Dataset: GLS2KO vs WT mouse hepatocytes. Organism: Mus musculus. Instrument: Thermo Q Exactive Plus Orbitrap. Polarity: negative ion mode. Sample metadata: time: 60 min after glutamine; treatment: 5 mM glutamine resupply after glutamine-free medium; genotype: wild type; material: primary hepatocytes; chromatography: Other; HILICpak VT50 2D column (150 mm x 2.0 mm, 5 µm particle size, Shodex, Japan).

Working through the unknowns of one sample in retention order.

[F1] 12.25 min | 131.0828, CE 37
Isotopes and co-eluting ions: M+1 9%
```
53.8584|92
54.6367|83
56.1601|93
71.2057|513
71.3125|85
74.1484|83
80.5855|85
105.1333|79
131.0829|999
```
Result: Ion formula probably C5H11N2O2-. This scan alone may not settle the call.

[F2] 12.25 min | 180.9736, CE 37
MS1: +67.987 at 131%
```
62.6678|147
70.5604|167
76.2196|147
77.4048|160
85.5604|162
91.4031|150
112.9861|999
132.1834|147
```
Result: Composition C3HF3NaO4-; not identified further. This ion alone may not settle the call. Some main peaks are unassigned, so the spectrum may be mixed.

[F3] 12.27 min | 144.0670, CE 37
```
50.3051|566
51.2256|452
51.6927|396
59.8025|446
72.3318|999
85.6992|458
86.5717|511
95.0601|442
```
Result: Composition C6H10NO3-; not identified further. This scan alone may not settle the call. Some main peaks are unassigned, so the spectrum may be mixed.

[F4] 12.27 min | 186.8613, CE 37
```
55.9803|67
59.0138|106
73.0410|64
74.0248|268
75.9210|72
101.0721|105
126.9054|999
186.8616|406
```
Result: No annotation. The spectrum may be mixed.

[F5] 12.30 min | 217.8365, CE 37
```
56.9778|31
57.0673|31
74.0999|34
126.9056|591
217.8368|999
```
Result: Likely inorganic or metal-containing ion. (p = 0.65)

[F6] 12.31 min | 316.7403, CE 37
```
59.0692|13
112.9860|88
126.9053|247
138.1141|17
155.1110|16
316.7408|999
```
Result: Likely inorganic or metal-containing ion. (p = 0.65)

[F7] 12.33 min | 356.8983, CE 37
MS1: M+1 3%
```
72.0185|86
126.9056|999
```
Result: Likely inorganic or metal-containing ion. (p = 0.65)

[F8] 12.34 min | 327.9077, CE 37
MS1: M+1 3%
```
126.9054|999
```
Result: Likely inorganic or metal-containing ion. (p = 0.65)

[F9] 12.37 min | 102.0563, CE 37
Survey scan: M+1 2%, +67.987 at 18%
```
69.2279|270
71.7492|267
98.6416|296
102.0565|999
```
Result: Ion formula probably C4H8NO2-. This scan alone may not settle the call.

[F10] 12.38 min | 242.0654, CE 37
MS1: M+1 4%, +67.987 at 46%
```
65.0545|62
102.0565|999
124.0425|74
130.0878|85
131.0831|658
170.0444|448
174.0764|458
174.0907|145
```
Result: C8H13NNaO6-; most likely C7H13NO4 as [M-H+HCOONa]-. No structure assigned. This ion alone may not settle the call. (p = 0.79).
Assigned peaks: m/z 102.0565 C4H8NO2- (loss of C4H5NaO4); m/z 130.0878 C6H12NO2- (loss of C2HNaO4); m/z 170.0444 C5H9NNaO4- (loss of C3H4O2)

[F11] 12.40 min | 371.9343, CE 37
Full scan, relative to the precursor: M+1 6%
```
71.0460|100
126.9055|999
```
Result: Likely inorganic or metal-containing ion. (p = 0.65)

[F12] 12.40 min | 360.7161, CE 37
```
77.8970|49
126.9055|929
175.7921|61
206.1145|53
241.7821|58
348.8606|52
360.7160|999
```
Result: Likely inorganic or metal-containing ion. (p = 0.65)

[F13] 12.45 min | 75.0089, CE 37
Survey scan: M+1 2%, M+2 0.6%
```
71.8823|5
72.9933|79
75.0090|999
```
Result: C2H3O3-; most likely C2H4O3 as [M-H]-. No structure assigned.

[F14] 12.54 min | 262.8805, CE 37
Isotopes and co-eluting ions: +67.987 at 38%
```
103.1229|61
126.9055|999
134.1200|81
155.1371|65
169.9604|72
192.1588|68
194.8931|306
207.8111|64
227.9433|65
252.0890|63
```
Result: Likely inorganic or metal-containing ion. (p = 0.65)

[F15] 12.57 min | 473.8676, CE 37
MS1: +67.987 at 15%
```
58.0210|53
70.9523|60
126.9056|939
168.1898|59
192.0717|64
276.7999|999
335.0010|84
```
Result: Likely inorganic or metal-containing ion. (p = 0.65)

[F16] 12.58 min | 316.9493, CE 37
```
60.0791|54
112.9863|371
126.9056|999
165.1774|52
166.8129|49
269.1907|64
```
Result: Likely inorganic or metal-containing ion. (p = 0.65) The spectrum may be mixed.

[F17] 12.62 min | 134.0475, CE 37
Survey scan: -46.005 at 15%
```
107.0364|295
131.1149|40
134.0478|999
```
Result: Composition C5H4N5-; not identified further. This scan alone may not settle the call. (p = 0.98).
Assigned peaks: m/z 107.0364 C4H3N4- (loss of HCN); m/z 134.0478 C5H4N5- precursor

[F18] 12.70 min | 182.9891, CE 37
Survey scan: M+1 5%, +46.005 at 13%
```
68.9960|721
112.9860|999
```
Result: Ion formula probably C3HF6O2-. (p = 0.78).
Assigned peaks: m/z 68.9960 CF3- (loss of C2HF3O2); m/z 112.9860 C2F3O2- (loss of CHF3)

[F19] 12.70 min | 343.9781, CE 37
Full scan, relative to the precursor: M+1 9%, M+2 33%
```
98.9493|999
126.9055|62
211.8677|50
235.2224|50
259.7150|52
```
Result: Likely inorganic or metal-containing ion. (p = 0.65)

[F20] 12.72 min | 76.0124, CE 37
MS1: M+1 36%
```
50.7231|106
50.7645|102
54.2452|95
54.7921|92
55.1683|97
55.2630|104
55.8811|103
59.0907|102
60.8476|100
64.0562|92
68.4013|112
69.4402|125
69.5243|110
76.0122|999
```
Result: Composition C2H3O3-; not identified further. What was isolated is the M+1 isotope of that ion.

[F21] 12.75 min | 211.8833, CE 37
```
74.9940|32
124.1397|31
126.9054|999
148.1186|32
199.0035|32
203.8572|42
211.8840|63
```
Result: Likely inorganic or metal-containing ion. (p = 0.65)

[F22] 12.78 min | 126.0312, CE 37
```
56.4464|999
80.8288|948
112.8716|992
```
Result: Ion formula probably C4H4N3O2-. This ion alone may not settle the call. Some main peaks are unassigned, so the spectrum may be mixed. The spectrum may be mixed.

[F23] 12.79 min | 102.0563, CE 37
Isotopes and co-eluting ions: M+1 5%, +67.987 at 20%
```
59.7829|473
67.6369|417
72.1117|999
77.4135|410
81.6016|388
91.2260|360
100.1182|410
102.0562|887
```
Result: Composition C4H8NO2-; not identified further. This scan alone may not settle the call. Some main peaks are unassigned, so the spectrum may be mixed.

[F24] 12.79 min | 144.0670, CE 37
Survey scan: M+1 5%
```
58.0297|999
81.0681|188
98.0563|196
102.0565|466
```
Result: [M-H]- of C6H11NO3; a weak lead is 4-acetamidobutanoate, CC(=O)NCCCC(=O)O or something close to it. (p = 0.53).
Candidates for C6H11NO3 [M-H]-, with the chance of each: 4-acetamidobutanoate, CC(=O)NCCCC(=O)O: 0.48; 2-acetamidobutanoic acid, CCC(NC(C)=O)C(=O)O: 0.07; something else: 0.45
Assigned peaks: m/z 58.0297 C2H4NO- (loss of C4H6O2); m/z 102.0565 C4H8NO2- (loss of C2H2O)

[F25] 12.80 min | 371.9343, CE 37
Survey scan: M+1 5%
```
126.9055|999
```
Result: Likely inorganic or metal-containing ion. (p = 0.65)

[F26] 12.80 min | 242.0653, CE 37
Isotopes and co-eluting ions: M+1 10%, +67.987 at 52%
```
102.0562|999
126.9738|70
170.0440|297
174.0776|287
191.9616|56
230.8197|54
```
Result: C8H13NNaO6-; most likely C7H13NO4 as [M-H+HCOONa]-. No structure assigned. This ion alone may not settle the call. (p = 0.81).
Assigned peaks: m/z 102.0562 C4H8NO2- (loss of C4H5NaO4); m/z 170.0440 C5H9NNaO4- (loss of C3H4O2); m/z 174.0776 C7H12NO4- (loss of CHNaO2)

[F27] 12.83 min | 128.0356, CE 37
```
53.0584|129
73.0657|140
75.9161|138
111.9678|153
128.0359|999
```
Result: Ion formula probably C5H6NO3-.

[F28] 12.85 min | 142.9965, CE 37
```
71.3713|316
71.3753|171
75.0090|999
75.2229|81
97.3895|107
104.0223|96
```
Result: [M-H+HCOONa]- of C2H4O3; best candidate, uncertain: Glycolic acid, O=C(O)CO. This ion alone may not settle the call. (p = 0.63).
Assigned peaks: m/z 75.0090 C2H3O3- (loss of CHNaO2)

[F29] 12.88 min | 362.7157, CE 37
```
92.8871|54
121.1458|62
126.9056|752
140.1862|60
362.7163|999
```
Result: Likely inorganic or metal-containing ion. (p = 0.65)
